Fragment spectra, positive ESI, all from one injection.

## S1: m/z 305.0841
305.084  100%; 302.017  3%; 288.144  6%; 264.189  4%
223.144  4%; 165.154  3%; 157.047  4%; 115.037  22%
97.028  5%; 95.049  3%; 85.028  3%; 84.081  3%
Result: Fragments with one fitting formula: 97.028 C5H5O2+, 95.049 C6H7O+, 85.028 C4H5O2+, 84.081 C5H10N+. No confident formula. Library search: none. It comes off at 0.3 min.

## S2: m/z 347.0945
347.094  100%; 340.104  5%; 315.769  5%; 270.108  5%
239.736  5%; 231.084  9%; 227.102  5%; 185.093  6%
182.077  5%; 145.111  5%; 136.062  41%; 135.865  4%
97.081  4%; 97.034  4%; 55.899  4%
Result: Tentative composition C12H20NaO10+. This scan alone may not settle the call. It comes off at 0.3 min.

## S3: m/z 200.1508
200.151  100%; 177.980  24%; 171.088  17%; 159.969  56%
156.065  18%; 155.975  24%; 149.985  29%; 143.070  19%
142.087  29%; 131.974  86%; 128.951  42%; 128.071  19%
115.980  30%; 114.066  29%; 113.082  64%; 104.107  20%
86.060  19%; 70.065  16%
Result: Fragments with one fitting formula: 142.087 C7H12NO2+, 128.071 C6H10NO2+, 114.066 C4H8N3O+, 113.082 C4H9N4+. No confident formula. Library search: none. It comes off at 0.4 min.

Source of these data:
Species: Homo sapiens
MS platform: Q Exactive
Preparation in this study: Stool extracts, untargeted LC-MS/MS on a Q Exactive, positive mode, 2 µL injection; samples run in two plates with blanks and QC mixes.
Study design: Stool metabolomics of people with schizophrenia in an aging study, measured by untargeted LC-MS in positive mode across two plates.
Method: positive mode, Q Exactive
Clinical group: schizophrenia
Material: stool
Study: Schizophrenia and aging study
